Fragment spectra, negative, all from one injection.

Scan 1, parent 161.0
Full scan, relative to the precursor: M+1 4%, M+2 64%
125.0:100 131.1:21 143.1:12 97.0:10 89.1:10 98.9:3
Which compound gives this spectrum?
Ion formula probably C6H3Cl2O-. Possibly formed in the source. It comes off at 1.6 min. CE 35.

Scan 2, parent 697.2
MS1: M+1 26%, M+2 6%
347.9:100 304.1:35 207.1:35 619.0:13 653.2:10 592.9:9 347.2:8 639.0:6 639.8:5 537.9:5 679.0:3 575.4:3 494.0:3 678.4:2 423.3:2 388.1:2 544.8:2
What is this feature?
Ion formula probably C32H37N6O8S2-. This ion alone may not settle the call. It comes off at 1.6 min. CE 35.

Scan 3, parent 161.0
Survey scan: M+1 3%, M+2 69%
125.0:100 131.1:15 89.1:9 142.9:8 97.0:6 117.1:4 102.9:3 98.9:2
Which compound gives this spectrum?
Ion formula probably C6H3Cl2O-. Possibly formed in the source. It comes off at 1.6 min. CE 35.

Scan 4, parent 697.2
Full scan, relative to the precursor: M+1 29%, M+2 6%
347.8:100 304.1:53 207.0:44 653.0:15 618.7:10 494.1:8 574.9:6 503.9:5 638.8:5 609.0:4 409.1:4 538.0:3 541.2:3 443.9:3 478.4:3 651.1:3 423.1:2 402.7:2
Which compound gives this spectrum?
Ion formula probably C32H37N6O8S2-. This ion alone may not settle the call. It comes off at 1.7 min. CE 35.

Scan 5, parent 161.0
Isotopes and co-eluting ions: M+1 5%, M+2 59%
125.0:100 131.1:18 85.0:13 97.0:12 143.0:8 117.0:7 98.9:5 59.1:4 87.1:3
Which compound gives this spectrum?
Ion formula probably C6H3Cl2O-. Possibly formed in the source. It comes off at 1.7 min. CE 35.

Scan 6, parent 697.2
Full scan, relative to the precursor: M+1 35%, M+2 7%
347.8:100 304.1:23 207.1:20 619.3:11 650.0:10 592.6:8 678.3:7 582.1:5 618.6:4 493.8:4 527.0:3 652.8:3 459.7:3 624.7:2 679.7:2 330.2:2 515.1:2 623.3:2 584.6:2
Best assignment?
Ion formula probably C32H37N6O8S2-. This ion alone may not settle the call. It comes off at 1.7 min. CE 35.

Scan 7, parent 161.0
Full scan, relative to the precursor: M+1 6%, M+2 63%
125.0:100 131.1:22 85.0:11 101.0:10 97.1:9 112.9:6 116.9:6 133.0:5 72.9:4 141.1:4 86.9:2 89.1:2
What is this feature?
Ion formula probably C6H3Cl2O-. It comes off at 1.7 min. CE 35.

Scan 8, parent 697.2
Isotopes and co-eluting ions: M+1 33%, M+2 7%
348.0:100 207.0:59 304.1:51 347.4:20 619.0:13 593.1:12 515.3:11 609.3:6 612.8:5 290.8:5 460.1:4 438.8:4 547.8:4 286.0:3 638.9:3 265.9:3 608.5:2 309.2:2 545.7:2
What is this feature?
Likely Ampicillin, CC1(C)SC2C(NC(=O)C(N)c3ccccc3)C(=O)N2C1C(=O)O or a close isomer (C16H19N3O4S, [2M-H]-). This ion alone may not settle the call. It comes off at 1.7 min. CE 35.

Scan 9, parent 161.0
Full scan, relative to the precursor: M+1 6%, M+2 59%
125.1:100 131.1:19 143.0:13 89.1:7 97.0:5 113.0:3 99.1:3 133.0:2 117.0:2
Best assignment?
Ion formula probably C6H3Cl2O-. Possibly formed in the source. It comes off at 1.7 min. CE 35.

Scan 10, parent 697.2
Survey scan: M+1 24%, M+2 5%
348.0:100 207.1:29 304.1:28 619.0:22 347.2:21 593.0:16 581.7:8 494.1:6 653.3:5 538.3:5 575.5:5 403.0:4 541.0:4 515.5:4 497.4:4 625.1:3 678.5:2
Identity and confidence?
Tentatively Ampicillin, CC1(C)SC2C(NC(=O)C(N)c3ccccc3)C(=O)N2C1C(=O)O or a related isomer (C16H19N3O4S, [2M-H]-). This ion alone may not settle the call. It comes off at 1.7 min. CE 35.

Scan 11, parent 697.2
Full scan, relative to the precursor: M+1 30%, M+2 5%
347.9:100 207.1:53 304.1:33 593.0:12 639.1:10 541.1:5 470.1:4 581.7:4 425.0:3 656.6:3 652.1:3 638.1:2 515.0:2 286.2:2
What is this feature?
Ion formula probably C32H37N6O8S2-. This ion alone may not settle the call. It comes off at 1.8 min. CE 35.

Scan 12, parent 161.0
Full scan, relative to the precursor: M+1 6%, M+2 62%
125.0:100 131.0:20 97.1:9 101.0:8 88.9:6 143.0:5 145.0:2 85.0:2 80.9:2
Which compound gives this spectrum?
Ion formula probably C6H3Cl2O-. Possibly formed in the source. It comes off at 1.8 min. CE 35.

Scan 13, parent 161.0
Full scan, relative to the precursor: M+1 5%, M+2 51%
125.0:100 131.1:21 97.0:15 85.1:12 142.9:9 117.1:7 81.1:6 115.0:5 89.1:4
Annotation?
Ion formula C6H3Cl2O-; adduct and structure open. Possibly formed in the source. It comes off at 1.8 min. CE 35.

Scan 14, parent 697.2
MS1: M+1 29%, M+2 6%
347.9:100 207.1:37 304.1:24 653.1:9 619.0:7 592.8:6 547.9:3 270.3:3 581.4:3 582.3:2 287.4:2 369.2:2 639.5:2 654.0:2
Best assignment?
Ion formula probably C32H37N6O8S2-. This ion alone may not settle the call. It comes off at 1.9 min. CE 35.

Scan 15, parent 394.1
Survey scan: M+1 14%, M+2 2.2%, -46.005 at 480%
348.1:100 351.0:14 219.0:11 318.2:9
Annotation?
Ion formula probably C17H20N3O6S-. This ion alone may not settle the call. It comes off at 2.0 min. CE 35.

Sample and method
Listed for the study as a whole: Jatropha curcas, blank sample
MS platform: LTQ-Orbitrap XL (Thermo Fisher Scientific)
This injection: dev stage: stage 2; organism: Jatropha curcas; isolate: KDRI2022_SE15_JC0002; tissue: fruit
Dataset: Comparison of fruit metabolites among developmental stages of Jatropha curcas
